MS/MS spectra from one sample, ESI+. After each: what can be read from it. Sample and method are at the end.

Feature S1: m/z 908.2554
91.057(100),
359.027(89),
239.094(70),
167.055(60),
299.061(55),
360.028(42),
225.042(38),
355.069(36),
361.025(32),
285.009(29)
Reads as siloxane background ion. RT 14.7 min.

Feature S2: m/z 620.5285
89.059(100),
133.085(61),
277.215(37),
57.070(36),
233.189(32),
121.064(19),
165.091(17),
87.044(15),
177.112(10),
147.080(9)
By mass alone: 165.091 C10H13O2+, 133.085 C6H13O3+, 121.064 C8H9O+, 89.059 C4H9O2+, 87.044 C4H7O2+, 57.070 C4H9+. Formula: undetermined. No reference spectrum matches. RT 14.7 min.

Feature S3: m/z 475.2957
307.108(100) (C16H20O4P+ (loss of C12H24)),
363.171(93) (C20H28O4P+ (loss of C8H16)),
251.046(36) (C12H12O4P+),
364.174(10),
308.112(8),
57.070(7) (C4H9+),
252.050(2)
C28H44O4P+; most likely C28H43O4P as [M+H]+. No structure assigned. Class: Organic phosphoric acids and derivatives. RT 14.8 min.
Structure candidates for C28H43O4P [M+H]+, most likely first: bis(2,4-ditert-butylphenyl) hydrogen phosphate, CC(C)(C)c1ccc(OP(=O)(O)Oc2ccc(C(C)(C)C)cc2C(C)(C)C)c(C(C)(C)C)c1, p=0.30; bis(2,6-ditert-butylphenyl) hydrogen phosphate, CC(C)(C)c1cccc(C(C)(C)C)c1OP(=O)(O)Oc1c(C(C)(C)C)cccc1C(C)(C)C, p=0.07; CC(C)(C)CC(C)(C)c1ccc(OP(=O)(O)Oc2ccc(C(C)(C)CC(C)(C)C)cc2)cc1, p=0.04; bis(3,5-ditert-butylphenyl) hydrogen phosphate, CC(C)(C)c1cc(OP(=O)(O)Oc2cc(C(C)(C)C)cc(C(C)(C)C)c2)cc(C(C)(C)C)c1, p=0.03; none of these, p=0.56

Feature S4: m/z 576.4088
89.059(100) (C4H9O2+),
133.085(60) (C6H13O3+),
57.070(41) (C4H9+),
277.215(34) (C18H29O2+),
233.189(28) (C16H25O+),
121.064(24) (C8H9O+),
165.090(22) (C10H13O2+),
87.044(12) (C4H7O2+),
177.112(11) (C8H17O4+),
147.080(10) (C10H11O+)
[M+NH4]+ of C30H54O9; a weak lead is Anapoe-X-114, CC(C)(C)CC(C)(C)c1ccc(OCCOCCOCCOCCOCCOCCOCCOCCO)cc1 or something close to it. RT 14.8 min.
Structure candidates for C30H54O9 [M+NH4]+, most likely first: Anapoe-X-114, CC(C)(C)CC(C)(C)c1ccc(OCCOCCOCCOCCOCCOCCOCCOCCO)cc1, p=0.38; CCCCCCCCc1ccc(OCCOCCOCCOCCOCCOCCOCCOCCO)cc1, p=0.11; none of these, p=0.51

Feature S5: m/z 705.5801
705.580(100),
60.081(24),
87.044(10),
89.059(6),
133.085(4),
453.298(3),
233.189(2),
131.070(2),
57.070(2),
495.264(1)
By mass alone: 133.085 C6H13O3+, 131.070 C6H11O3+, 89.059 C4H9O2+, 87.044 C4H7O2+, 60.081 C3H10N+, 57.070 C4H9+. Formula: undetermined. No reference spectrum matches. RT 14.8 min.

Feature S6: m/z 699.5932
105.000(100) (C3H5O2S+),
71.085(36) (C5H11+),
143.016(36) (C6H7O2S+),
57.070(32) (C4H9+),
85.101(28) (C6H13+),
73.028(20) (C3H5O2+),
55.018(17) (C3H3O+),
89.005(16) (C3H5OS+),
115.021(12) (C5H7OS+),
97.101(9) (C7H13+)
Ion formula probably C42H83O5S+. A better scan would help confirm this. RT 14.8 min.
Structure candidates for C42H82O5S [M+H]+, most likely first: octadecyl 3-(3-octadecoxy-3-oxopropyl)sulfinylpropanoate, CCCCCCCCCCCCCCCCCCOC(=O)CCS(=O)CCC(=O)OCCCCCCCCCCCCCCCCCC, p=0.17; none of these, p=0.83

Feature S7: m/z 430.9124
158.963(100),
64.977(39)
Reads as inorganic or metal-containing ion. RT 14.8 min.

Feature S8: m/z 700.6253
105.000(100) (C3H5O2S+),
143.016(39) (C6H7O2S+),
71.085(39) (C5H11+),
57.070(36) (C4H9+),
85.101(30) (C6H13+),
73.028(19) (C3H5O2+),
55.018(17) (C3H3O+),
89.005(17) (C3H5OS+),
115.021(12) (C5H7OS+),
97.101(9) (C7H13+)
Ion formula probably C42H86NO4S+. RT 14.8 min.
Structure candidates for C42H82O4S [M+NH4]+, most likely first: octadecyl 3-(3-octadecoxy-3-oxopropyl)sulfanylpropanoate, CCCCCCCCCCCCCCCCCCOC(=O)CCSCCC(=O)OCCCCCCCCCCCCCCCCCC, p=0.22; CC(C)CCCCCCCCCCCCCCCOC(=O)CCSCCC(=O)OCCCCCCCCCCCCCCCC(C)C, p=0.07; CCCCCCCCC(CCCCCCCC)COC(=O)CCSCCC(=O)OCC(CCCCCCCC)CCCCCCCC, p=0.05; CCCCCCCCCCC(CCCCCCCC)COC(=O)CCSCCC(=O)OCC(CCCCCC)CCCCCCCC, p=0.03; none of these, p=0.63

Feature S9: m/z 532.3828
89.059(100),
133.085(62),
57.070(43) (C4H9+ from *C(C)(C)C),
277.215(31) (C18H29O2+ from *CCOCCOc1ccc(C(C)(C)CC(C)(C)C)cc1),
121.064(29) (C8H9O+),
165.090(28) (C10H13O2+),
233.189(28) (C16H25O+ from *CCOc1ccc(C(C)(C)CC(C)(C)C)cc1),
278.219(13),
177.112(11),
147.080(10) (C10H11O+)
[M+NH4]+ of C28H50O8, probably CC(C)(C)CC(C)(C)c1ccc(OCCOCCOCCOCCOCCOCCOCCO)cc1. Class: Benzene and substituted derivatives. RT 14.8 min.
Structure candidates for C28H50O8 [M+NH4]+, most likely first: CC(C)(C)CC(C)(C)c1ccc(OCCOCCOCCOCCOCCOCCOCCO)cc1, p=0.78; none of these, p=0.22

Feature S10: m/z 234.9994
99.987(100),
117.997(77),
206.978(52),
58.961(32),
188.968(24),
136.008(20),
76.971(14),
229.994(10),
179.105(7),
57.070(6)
Reads as inorganic or metal-containing ion. RT 14.8 min.

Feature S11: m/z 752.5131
89.059(100) (C4H9O2+ from *CCOCCO),
133.085(47) (C6H13O3+ from *CCOCCOCCO),
57.070(38) (C4H9+ from *C(C)(C)C),
233.189(25) (C16H25O+ from *CCOc1ccc(C(C)(C)CC(C)(C)C)cc1),
277.215(24) (C18H29O2+ from *CCOCCOc1ccc(C(C)(C)CC(C)(C)C)cc1),
87.044(23) (C4H7O2+),
121.064(12) (C8H9O+),
147.080(10) (C10H11O+),
165.091(9) (C10H13O2+),
278.219(8)
[M+NH4]+ of C38H70O13, probably CC(C)(C)CC(C)(C)c1ccc(OCCOCCOCCOCCOCCOCCOCCOCCOCCOCCOCCOCCO)cc1. RT 14.9 min.
Structure candidates for C38H70O13 [M+NH4]+, most likely first: CC(C)(C)CC(C)(C)c1ccc(OCCOCCOCCOCCOCCOCCOCCOCCOCCOCCOCCOCCO)cc1, p=0.75; CCCCCCCCc1ccc(OCCOCCOCCOCCOCCOCCOCCOCCOCCOCCOCCOCCO)cc1, p=0.04; none of these, p=0.21

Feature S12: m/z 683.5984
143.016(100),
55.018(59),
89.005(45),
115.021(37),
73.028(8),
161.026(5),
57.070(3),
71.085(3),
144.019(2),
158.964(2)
By mass alone: 73.028 C3H5O2+, 55.018 C3H3O+. Formula candidates: C42H83O4S+ 0.12. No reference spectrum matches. RT 14.9 min.

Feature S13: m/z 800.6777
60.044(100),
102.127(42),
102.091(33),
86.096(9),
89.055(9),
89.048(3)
By mass alone: 102.127 C6H16N+, 102.091 C5H12NO+, 86.096 C5H12N+, 60.044 C2H6NO+. Formula: undetermined. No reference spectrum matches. RT 14.9 min.

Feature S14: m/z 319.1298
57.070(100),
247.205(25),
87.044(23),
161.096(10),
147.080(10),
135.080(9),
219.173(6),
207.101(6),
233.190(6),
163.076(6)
By mass alone: 135.080 C9H11O+, 87.044 C4H7O2+, 57.070 C4H9+. Formula candidates: C14H24O6P+ 0.30. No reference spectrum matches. RT 15.0 min.

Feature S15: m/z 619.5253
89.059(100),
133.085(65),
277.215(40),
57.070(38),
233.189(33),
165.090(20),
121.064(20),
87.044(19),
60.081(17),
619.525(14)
By mass alone: 133.085 C6H13O3+, 121.064 C8H9O+, 89.059 C4H9O2+, 87.044 C4H7O2+, 60.081 C3H10N+, 57.070 C4H9+. Formula candidates: C34H71N2O7+ 0.16. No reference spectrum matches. RT 15.0 min.

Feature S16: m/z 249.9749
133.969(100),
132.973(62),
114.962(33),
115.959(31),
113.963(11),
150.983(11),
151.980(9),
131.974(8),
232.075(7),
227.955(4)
Reads as inorganic or metal-containing ion. RT 15.1 min.

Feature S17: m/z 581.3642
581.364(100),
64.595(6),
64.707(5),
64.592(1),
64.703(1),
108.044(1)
Composition C30H54NaO9+; not identified further. This ion alone may not settle the call. RT 15.1 min.

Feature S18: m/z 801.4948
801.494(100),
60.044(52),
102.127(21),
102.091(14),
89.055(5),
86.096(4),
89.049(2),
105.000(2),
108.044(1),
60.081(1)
Composition C40H74NaO14+; not identified further. This ion alone may not settle the call. RT 15.1 min.

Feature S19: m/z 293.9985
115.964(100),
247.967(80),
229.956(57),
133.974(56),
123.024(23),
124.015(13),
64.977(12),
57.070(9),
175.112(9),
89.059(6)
Reads as inorganic or metal-containing ion. RT 15.2 min.

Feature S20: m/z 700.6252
105.000(100) (C3H5O2S+),
71.085(39) (C5H11+),
143.016(35) (C6H7O2S+),
57.070(34) (C4H9+),
85.101(30) (C6H13+),
55.018(19) (C3H3O+),
73.028(18) (C3H5O2+),
89.005(14) (C3H5OS+),
115.021(10) (C5H7OS+),
97.101(10) (C7H13+)
Ion formula probably C42H86NO4S+. RT 15.2 min.
Structure candidates for C42H82O4S [M+NH4]+, most likely first: octadecyl 3-(3-octadecoxy-3-oxopropyl)sulfanylpropanoate, CCCCCCCCCCCCCCCCCCOC(=O)CCSCCC(=O)OCCCCCCCCCCCCCCCCCC, p=0.22; CC(C)CCCCCCCCCCCCCCCOC(=O)CCSCCC(=O)OCCCCCCCCCCCCCCCC(C)C, p=0.07; CCCCCCCCC(CCCCCCCC)COC(=O)CCSCCC(=O)OCC(CCCCCCCC)CCCCCCCC, p=0.05; CCCCCCCCCCC(CCCCCCCC)COC(=O)CCSCCC(=O)OCC(CCCCCC)CCCCCCCC, p=0.03; none of these, p=0.63

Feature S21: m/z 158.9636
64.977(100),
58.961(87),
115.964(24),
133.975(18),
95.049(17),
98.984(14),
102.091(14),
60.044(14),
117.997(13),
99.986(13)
Formula: undetermined. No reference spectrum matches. RT 15.2 min.

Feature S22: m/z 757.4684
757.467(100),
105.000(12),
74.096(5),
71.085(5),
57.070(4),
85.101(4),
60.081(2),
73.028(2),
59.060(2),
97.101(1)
Composition C38H70NaO13+; not identified further. This ion alone may not settle the call. RT 15.2 min.

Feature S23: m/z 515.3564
89.059(100),
57.070(50) (C4H9+ from *C(C)(C)C),
133.085(49),
121.064(45) (C8H9O+),
233.189(33) (C16H25O+ from *CCOc1ccc(C(C)(C)CC(C)(C)C)cc1),
72.005(24),
165.090(21) (C10H13O2+),
277.215(19) (C18H29O2+ from *CCOCCOc1ccc(C(C)(C)CC(C)(C)C)cc1),
147.080(12) (C10H11O+),
87.044(8) (C4H7O2+)
[M+H]+ of C28H50O8, probably CC(C)(C)CC(C)(C)c1ccc(OCCOCCOCCOCCOCCOCCOCCO)cc1. RT 15.2 min.
Structure candidates for C28H50O8 [M+H]+, most likely first: CC(C)(C)CC(C)(C)c1ccc(OCCOCCOCCOCCOCCOCCOCCO)cc1, p=0.72; none of these, p=0.28

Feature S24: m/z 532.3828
89.059(100),
133.085(63),
57.070(42) (C4H9+ from *C(C)(C)C),
277.215(37) (C18H29O2+ from *CCOCCOc1ccc(C(C)(C)CC(C)(C)C)cc1),
121.064(33) (C8H9O+),
165.090(30) (C10H13O2+),
233.189(28) (C16H25O+ from *CCOc1ccc(C(C)(C)CC(C)(C)C)cc1),
177.112(12),
87.044(10) (C4H7O2+),
209.117(10) (C12H17O3+)
[M+NH4]+ of C28H50O8, probably CC(C)(C)CC(C)(C)c1ccc(OCCOCCOCCOCCOCCOCCOCCO)cc1. Class: Benzene and substituted derivatives. RT 15.3 min.
Structure candidates for C28H50O8 [M+NH4]+, most likely first: CC(C)(C)CC(C)(C)c1ccc(OCCOCCOCCOCCOCCOCCOCCO)cc1, p=0.78; none of these, p=0.22

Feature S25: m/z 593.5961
310.309(100) (C20H40NO+),
311.313(34),
309.325(21) (C20H41N2+),
327.336(12) (C20H43N2O+),
328.339(5)
[M+H]+ of C38H76N2O2; probably CCCCCCCCCCCCCCCCCC(=O)NCCNC(=O)CCCCCCCCCCCCCCCCC or a near isomer. RT 15.3 min.
Structure candidates for C38H76N2O2 [M+H]+, most likely first: CCCCCCCCCCCCCCCCCC(=O)NCCNC(=O)CCCCCCCCCCCCCCCCC, p=0.75; none of these, p=0.25

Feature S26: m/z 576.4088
89.059(100) (C4H9O2+ from *CCOCCO),
133.085(59) (C6H13O3+ from *CCOCCOCCO),
57.070(37) (C4H9+ from *C(C)(C)C),
277.215(30) (C18H29O2+ from *CCOCCOc1ccc(C(C)(C)CC(C)(C)C)cc1),
233.189(24) (C16H25O+ from *CCOc1ccc(C(C)(C)CC(C)(C)C)cc1),
121.064(23) (C8H9O+),
165.090(18) (C10H13O2+),
87.044(12) (C4H7O2+),
147.080(10) (C10H11O+),
177.112(10) (C8H17O4+ from *CCOCCOCCOCCO)
[M+NH4]+ of C30H54O9, probably Anapoe-X-114, CC(C)(C)CC(C)(C)c1ccc(OCCOCCOCCOCCOCCOCCOCCOCCO)cc1. Class: Benzene and substituted derivatives. RT 15.3 min.
Structure candidates for C30H54O9 [M+NH4]+, most likely first: Anapoe-X-114, CC(C)(C)CC(C)(C)c1ccc(OCCOCCOCCOCCOCCOCCOCCOCCO)cc1, p=0.72; none of these, p=0.28

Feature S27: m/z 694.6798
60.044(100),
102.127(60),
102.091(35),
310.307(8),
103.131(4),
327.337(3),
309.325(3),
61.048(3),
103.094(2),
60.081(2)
Formula candidates: C43H88N3O3+ 0.82. If right, neutral C43H87N3O3, [M+H]+. Under C43H88N3O3+: assigned ions: 102.127 C6H16N+, 102.091 C5H12NO+, 60.044 C2H6NO+. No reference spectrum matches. RT 15.3 min.

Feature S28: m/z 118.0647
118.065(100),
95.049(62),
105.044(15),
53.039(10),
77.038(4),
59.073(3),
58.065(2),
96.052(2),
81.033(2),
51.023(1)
Ion formula probably C8H8N+. RT 15.3 min.

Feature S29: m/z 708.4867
89.059(100) (C4H9O2+ from *CCOCCO),
133.085(54) (C6H13O3+ from *CCOCCOCCO),
57.070(39) (C4H9+ from *C(C)(C)C),
233.189(30) (C16H25O+ from *CCOc1ccc(C(C)(C)CC(C)(C)C)cc1),
277.215(27) (C18H29O2+ from *CCOCCOc1ccc(C(C)(C)CC(C)(C)C)cc1),
87.044(20) (C4H7O2+),
121.064(15) (C8H9O+),
165.090(12) (C10H13O2+),
147.080(11) (C10H11O+),
177.112(8) (C8H17O4+ from *CCOCCOCCOCCO)
[M+NH4]+ of C36H66O12, probably Octoxynol-11, CC(C)(C)CC(C)(C)c1ccc(OCCOCCOCCOCCOCCOCCOCCOCCOCCOCCOCCO)cc1. Class: Benzene and substituted derivatives. RT 15.3 min.
Structure candidates for C36H66O12 [M+NH4]+, most likely first: Octoxynol-11, CC(C)(C)CC(C)(C)c1ccc(OCCOCCOCCOCCOCCOCCOCCOCCOCCOCCOCCO)cc1, p=0.76; CCCCCCCCc1ccc(OCCOCCOCCOCCOCCOCCOCCOCCOCCOCCOCCO)cc1, p=0.03; none of these, p=0.21

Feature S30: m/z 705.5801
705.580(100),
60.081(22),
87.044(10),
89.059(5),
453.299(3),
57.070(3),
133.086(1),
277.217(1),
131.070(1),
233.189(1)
By mass alone: 133.086 C6H13O3+, 131.070 C6H11O3+, 89.059 C4H9O2+, 87.044 C4H7O2+, 60.081 C3H10N+, 57.070 C4H9+. Formula: undetermined. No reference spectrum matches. RT 15.3 min.

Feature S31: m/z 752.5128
89.059(100) (C4H9O2+ from *CCOCCO),
133.085(51) (C6H13O3+ from *CCOCCOCCO),
57.070(38) (C4H9+ from *C(C)(C)C),
233.189(29) (C16H25O+ from *CCOc1ccc(C(C)(C)CC(C)(C)C)cc1),
277.215(25) (C18H29O2+ from *CCOCCOc1ccc(C(C)(C)CC(C)(C)C)cc1),
87.044(20) (C4H7O2+),
121.064(13) (C8H9O+),
165.090(11) (C10H13O2+),
147.080(10) (C10H11O+),
177.112(8) (C8H17O4+ from *CCOCCOCCOCCO)
[M+NH4]+ of C38H70O13, probably CC(C)(C)CC(C)(C)c1ccc(OCCOCCOCCOCCOCCOCCOCCOCCOCCOCCOCCOCCO)cc1. Class: Benzene and substituted derivatives. RT 15.3 min.
Structure candidates for C38H70O13 [M+NH4]+, most likely first: CC(C)(C)CC(C)(C)c1ccc(OCCOCCOCCOCCOCCOCCOCCOCCOCCOCCOCCOCCO)cc1, p=0.75; CCCCCCCCc1ccc(OCCOCCOCCOCCOCCOCCOCCOCCOCCOCCOCCOCCO)cc1, p=0.04; none of these, p=0.21

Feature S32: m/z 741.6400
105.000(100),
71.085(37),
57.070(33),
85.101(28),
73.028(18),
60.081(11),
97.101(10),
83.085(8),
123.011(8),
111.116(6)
By mass alone: 111.116 C8H15+, 97.101 C7H13+, 85.101 C6H13+, 83.085 C6H11+, 73.028 C3H5O2+, 71.085 C5H11+, 60.081 C3H10N+, 57.070 C4H9+. Formula: undetermined. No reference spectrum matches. RT 15.4 min.

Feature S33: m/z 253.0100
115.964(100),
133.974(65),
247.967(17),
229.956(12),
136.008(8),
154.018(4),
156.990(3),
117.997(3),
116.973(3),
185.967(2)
Reads as inorganic or metal-containing ion. RT 15.4 min.

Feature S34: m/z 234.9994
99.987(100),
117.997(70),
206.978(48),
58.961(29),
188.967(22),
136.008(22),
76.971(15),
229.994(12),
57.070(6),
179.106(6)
Reads as inorganic or metal-containing ion. RT 15.4 min.

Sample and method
Sample origin: Staphylococcus aureus
MS platform: Q Exactive Plus
Strain: SA113
Extract: trypsin digest in MeOH/H2O 1:1
Material: purified lipoprotein Lpl1 tryptic digest
Project: Staphylococcus aureus lipopeptides
Keywords: Staphylococcus aureus, lipopeptides, septic arthritis
